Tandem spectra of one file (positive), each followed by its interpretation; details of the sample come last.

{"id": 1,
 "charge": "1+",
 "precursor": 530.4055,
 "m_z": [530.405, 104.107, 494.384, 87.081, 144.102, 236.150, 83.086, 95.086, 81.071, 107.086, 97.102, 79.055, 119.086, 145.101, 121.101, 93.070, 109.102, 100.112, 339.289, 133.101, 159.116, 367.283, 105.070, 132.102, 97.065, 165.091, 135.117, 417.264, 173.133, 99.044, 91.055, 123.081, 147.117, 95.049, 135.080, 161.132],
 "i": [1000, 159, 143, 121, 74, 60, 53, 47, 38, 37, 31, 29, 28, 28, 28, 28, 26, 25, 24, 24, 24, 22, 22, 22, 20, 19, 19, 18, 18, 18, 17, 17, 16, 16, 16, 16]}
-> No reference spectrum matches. Candidate ion formulas, none certain: C29H56NO7+ (81% of fragment height). Under C29H56NO7+: peaks explained: 494.384 C29H52NO5+, 104.107 C5H14NO+. Retention time: 10.7 min.

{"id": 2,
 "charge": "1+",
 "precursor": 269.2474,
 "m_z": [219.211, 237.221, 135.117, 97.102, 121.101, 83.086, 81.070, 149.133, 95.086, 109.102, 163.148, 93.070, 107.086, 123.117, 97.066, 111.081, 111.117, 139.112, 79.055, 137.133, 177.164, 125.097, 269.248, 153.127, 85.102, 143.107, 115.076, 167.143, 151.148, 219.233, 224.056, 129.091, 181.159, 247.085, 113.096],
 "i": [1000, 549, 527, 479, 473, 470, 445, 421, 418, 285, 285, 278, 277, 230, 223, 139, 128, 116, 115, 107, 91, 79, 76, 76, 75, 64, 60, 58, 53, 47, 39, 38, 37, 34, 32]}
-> Main product ions: 237.221 C16H29O+, 219.211 C16H27+, 135.117 C10H15+, 121.101 C9H13+, 97.102 C7H13+, 83.086 C6H11+. The ion is C17H33O2+. Likely class: Fatty Acyls. Estimated probability 1.00. Retention time: 11.6 min.

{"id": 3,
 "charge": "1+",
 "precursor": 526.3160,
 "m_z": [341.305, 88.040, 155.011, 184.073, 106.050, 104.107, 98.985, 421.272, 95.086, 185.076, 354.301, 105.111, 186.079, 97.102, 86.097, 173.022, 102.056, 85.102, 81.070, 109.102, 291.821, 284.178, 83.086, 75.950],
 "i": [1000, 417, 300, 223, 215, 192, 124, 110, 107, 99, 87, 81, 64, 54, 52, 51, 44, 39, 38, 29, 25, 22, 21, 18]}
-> Assigned ions: 341.305 C21H41O3+, 184.073 C5H15NO4P+, 155.011 C3H8O5P+, 88.040 C3H6NO2+. Tentatively the lipid LPS 18:0 (C24H48NO9P, [M+H]+). Estimated probability 0.91. Retention time: 13.1 min.

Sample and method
Source given for the study: environmental samples
Mass spectrometer: Q Exactive
Extract: solid-phase extraction, PPL cartridge
Setting: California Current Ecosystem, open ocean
Material: seawater dissolved organic matter
Project: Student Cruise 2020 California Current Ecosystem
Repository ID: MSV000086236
